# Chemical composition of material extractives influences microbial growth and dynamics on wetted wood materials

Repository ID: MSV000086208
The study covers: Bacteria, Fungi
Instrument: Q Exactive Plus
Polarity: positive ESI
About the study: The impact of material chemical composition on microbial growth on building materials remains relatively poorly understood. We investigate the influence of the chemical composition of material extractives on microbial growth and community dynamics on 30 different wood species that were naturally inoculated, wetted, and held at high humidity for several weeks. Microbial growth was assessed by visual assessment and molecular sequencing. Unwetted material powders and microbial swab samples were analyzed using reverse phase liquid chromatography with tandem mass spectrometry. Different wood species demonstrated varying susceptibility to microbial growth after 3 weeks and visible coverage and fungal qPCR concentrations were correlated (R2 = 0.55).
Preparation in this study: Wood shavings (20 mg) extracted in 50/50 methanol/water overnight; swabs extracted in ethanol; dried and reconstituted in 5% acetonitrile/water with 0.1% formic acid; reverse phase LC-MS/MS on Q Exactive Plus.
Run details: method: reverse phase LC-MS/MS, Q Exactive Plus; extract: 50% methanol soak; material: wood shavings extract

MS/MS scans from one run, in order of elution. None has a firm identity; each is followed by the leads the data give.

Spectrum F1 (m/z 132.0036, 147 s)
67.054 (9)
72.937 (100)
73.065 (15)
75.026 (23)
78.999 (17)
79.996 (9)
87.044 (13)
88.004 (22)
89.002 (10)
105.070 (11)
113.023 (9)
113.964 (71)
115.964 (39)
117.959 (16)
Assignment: Unassigned.

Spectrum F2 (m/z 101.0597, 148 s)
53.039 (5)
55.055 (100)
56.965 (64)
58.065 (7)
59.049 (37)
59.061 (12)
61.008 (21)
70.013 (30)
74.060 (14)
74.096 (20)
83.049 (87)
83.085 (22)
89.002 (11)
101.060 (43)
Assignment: Likely formula C5H8O2 ([M+H]+, ion C5H9O2+). A better scan would help confirm this.
Annotated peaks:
  53.039 C4H5+
  55.055 C4H7+
  59.049 C3H7O+
  83.049 C5H7O+
  101.060 C5H9O2+ (precursor)
Chance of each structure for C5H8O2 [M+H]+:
  Acetylacetone, CC(=O)CC(C)=O, p=0.22
  4-Oxopentanal, CC(=O)CCC=O, p=0.10
  Glutaraldehyde, O=CCCCC=O, p=0.06
  5-valerolactone, O=C1CCCCO1, p=0.06
  not listed, p=0.56

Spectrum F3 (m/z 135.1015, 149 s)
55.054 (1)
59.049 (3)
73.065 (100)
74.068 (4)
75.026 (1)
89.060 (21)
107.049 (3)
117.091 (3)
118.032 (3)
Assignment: Likely 2-(2-Ethoxyethoxy)ethanol, CCOCCOCCO (C6H14O3, [M+H]+). Class: Organooxygen compounds.
Annotated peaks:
  73.065 C4H9O+ from *CCOCC
  89.060 C4H9O2+
Chance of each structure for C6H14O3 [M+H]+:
  2-(2-Ethoxyethoxy)ethanol, CCOCCOCCO, p=0.80
  not listed, p=0.20

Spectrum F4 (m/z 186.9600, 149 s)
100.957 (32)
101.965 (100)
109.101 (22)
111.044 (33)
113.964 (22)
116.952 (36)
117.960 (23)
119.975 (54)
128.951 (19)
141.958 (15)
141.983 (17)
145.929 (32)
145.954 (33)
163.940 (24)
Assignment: Reads as inorganic or metal-containing ion.

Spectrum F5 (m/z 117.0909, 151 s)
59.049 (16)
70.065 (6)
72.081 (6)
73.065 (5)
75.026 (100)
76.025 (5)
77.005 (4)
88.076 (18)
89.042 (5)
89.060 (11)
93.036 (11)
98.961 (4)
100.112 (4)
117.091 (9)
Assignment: Best ion formula, uncertain: C6H13O2+. A better scan would help confirm this. Some main peaks are unassigned, so the spectrum may be mixed.

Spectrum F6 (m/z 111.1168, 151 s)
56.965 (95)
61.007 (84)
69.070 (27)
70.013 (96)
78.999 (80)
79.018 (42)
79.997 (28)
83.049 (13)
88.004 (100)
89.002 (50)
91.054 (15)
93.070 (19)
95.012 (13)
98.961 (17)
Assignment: Best ion formula, uncertain: C8H15+. Possibly formed in the source. Some main peaks are unassigned, so the spectrum may be mixed.

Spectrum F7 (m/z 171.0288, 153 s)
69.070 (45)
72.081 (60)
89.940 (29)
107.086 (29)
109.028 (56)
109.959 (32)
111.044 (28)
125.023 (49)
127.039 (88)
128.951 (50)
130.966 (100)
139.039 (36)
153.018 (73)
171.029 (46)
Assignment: Likely formula C7H6O5 ([M+H]+, ion C7H7O5+). Some main peaks are unassigned, so the spectrum may be mixed.

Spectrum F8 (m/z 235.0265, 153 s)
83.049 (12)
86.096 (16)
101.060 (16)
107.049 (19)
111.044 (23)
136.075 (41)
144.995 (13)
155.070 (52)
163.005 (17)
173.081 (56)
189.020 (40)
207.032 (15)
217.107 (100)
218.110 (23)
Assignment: Neutral losses: CO to 207.032, CH2O2 to 189.020, SO3 to 155.070.

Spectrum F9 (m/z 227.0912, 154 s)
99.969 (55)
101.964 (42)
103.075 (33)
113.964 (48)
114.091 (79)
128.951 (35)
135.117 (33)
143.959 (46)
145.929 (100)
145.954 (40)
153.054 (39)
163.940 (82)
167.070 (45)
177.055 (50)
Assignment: The ion is C11H15O5+. A better scan would help confirm this. Some main peaks are unassigned, so the spectrum may be mixed.

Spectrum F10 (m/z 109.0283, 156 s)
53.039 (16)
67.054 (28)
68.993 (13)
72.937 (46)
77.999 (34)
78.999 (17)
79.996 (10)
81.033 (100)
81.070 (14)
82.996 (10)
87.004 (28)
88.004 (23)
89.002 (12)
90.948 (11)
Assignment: The ion is C6H5O2+. Some main peaks are unassigned, so the spectrum may be mixed.

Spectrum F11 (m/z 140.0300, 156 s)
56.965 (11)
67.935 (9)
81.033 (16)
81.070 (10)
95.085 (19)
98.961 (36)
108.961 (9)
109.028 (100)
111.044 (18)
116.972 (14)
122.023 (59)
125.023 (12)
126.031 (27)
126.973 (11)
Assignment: Unknown.

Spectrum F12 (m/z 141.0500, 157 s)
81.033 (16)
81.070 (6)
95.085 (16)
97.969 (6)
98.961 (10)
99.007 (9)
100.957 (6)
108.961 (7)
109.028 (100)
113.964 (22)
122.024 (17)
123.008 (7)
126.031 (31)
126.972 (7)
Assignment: No confident match or formula.

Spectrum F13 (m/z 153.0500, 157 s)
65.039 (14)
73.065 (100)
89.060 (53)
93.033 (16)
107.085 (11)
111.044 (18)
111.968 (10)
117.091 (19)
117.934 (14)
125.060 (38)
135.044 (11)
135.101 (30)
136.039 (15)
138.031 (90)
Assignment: Fragments with one fitting formula: 65.039 C5H5+.

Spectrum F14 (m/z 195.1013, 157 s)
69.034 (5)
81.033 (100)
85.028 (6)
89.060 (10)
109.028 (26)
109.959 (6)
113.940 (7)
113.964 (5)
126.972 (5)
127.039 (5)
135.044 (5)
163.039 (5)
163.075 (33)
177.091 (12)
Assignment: Likely formula C11H14O3 ([M+H]+, ion C11H15O3+).
Annotated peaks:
  69.034 C4H5O+
  81.033 C5H5O+
  85.028 C4H5O2+
  109.028 C6H5O2+
  127.039 C6H7O3+
  135.044 C8H7O2+
  163.075 C10H11O2+
  177.091 C11H13O2+

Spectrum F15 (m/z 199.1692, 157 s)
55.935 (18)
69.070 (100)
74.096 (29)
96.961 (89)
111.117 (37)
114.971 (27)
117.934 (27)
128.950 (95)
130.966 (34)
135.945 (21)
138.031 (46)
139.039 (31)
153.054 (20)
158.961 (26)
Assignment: Likely formula C12H22O2 ([M+H]+, ion C12H23O2+). Some main peaks are unassigned, so the spectrum may be mixed.

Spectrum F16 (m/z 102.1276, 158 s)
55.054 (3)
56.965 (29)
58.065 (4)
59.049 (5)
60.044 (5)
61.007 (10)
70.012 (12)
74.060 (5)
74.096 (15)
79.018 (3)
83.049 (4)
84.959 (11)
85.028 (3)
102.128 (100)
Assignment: The ion is C6H16N+.

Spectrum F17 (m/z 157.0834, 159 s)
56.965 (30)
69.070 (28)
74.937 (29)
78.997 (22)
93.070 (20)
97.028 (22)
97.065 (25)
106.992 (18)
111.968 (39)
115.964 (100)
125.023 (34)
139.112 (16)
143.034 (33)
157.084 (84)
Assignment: Best ion formula, uncertain: C6H14NaO3+. A better scan would help confirm this. Some main peaks are unassigned, so the spectrum may be mixed.

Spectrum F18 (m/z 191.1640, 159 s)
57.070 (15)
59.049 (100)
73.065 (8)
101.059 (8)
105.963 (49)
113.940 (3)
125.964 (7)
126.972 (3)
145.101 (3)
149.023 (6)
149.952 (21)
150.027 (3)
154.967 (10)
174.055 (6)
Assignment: Likely formula C10H22O3 ([M+H]+, ion C10H23O3+). Class: Organooxygen compounds.
Annotated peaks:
  57.070 C4H9+
  59.049 C3H7O+
  73.065 C4H9O+
  101.059 C5H9O2+
Chance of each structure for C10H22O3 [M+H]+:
  1-(1-butoxypropan-2-yloxy)propan-2-ol, CCCCOCC(C)OCC(C)O, p=0.18
  2-(2-butoxypropoxy)propan-1-ol, CCCCOC(C)COC(C)CO, p=0.05
  not listed, p=0.77

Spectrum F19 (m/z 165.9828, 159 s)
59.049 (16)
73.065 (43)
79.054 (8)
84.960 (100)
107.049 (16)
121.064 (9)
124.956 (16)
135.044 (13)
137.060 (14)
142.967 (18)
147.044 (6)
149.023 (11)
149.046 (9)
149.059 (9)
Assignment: Reads as inorganic or metal-containing ion. A better scan would help confirm this.

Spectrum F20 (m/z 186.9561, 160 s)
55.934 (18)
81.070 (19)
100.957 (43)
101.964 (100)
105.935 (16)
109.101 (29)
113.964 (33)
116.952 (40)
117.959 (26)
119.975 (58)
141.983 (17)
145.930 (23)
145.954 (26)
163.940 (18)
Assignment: Reads as inorganic or metal-containing ion.

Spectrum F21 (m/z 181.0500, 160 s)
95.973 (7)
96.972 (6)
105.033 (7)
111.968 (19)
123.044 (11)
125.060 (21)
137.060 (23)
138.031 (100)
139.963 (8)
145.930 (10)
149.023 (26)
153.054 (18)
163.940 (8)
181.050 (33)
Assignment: Likely formula C9H8O4 ([M+H]+, ion C9H9O4+).
Annotated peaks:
  105.033 C7H5O+
  123.044 C7H7O2+
  125.060 C7H9O2+
  137.060 C8H9O2+
  149.023 C8H5O3+
  153.054 C8H9O3+
  181.050 C9H9O4+ (precursor)
Chance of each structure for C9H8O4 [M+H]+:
  COc1cc(C=O)cc2c1OCO2, p=0.18
  6-hydroxy-7-methoxy-3H-1-benzofuran-2-one, COc1c(O)ccc2c1OC(=O)C2, p=0.03
  COC1=CC(=O)C2(CO2)C(C=O)=C1, p=0.03
  not listed, p=0.76

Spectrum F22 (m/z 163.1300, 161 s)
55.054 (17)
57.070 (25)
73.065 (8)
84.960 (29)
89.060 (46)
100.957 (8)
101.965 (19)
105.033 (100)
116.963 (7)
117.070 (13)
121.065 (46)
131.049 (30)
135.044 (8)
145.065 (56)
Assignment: Fragments with one fitting formula: 89.060 C4H9O2+. Often a marker: 89.060 (polyethylene glycol unit); isomers are possible.

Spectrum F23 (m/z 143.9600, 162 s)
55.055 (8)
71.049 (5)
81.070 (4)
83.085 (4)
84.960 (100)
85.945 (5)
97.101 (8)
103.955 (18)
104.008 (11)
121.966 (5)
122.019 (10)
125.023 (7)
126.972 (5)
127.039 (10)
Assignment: Unassigned.

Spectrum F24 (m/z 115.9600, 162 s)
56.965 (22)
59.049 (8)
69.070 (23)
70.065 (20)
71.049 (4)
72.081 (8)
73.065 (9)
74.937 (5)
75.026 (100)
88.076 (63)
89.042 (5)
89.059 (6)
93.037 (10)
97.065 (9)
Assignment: Unknown.

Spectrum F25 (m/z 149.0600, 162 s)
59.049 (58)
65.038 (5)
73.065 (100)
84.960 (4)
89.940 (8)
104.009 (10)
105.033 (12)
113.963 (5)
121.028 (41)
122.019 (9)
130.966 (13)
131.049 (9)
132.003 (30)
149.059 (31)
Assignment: The ion is C9H9O2+.

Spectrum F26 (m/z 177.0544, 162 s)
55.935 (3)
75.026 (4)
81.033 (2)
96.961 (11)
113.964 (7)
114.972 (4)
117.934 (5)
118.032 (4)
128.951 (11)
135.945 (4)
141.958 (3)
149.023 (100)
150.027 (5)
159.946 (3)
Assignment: Tentatively Monoethyl phthalate, CCOC(=O)c1ccccc1C(=O)O (C10H10O4, [M+H-H2O]+).
Annotated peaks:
  149.023 C8H5O3+
Chance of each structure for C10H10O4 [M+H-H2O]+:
  Monoethyl phthalate, CCOC(=O)c1ccccc1C(=O)O, p=0.52
  not listed, p=0.48

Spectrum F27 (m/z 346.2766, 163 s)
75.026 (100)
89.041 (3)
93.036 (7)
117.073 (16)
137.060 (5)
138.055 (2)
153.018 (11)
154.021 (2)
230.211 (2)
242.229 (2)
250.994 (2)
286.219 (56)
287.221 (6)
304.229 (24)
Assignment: Candidate ion formulas, none certain: C19H40NO2S+ 0.29. Neutral losses: C3H6 to 304.229.

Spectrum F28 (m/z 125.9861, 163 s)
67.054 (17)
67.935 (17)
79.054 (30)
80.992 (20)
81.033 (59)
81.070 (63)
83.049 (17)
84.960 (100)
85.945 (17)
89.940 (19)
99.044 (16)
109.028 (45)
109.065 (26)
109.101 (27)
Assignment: Unassigned.

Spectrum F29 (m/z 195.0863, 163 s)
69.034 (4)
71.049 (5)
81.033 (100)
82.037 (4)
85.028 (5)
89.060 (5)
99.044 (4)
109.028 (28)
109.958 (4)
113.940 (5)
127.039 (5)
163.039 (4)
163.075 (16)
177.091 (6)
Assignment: Tentatively Quebrachitol, COC1C(O)C(O)C(O)C(O)C1O or a related isomer (C7H14O6, [M+H]+).
Annotated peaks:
  69.034 C4H5O+
  71.049 C4H7O+
  81.033 C5H5O+
  85.028 C4H5O2+
  89.060 C4H9O2+
  109.028 C6H5O2+
  127.039 C6H7O3+
Chance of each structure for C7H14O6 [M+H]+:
  Quebrachitol, COC1C(O)C(O)C(O)C(O)C1O, p=0.30
  not listed, p=0.70
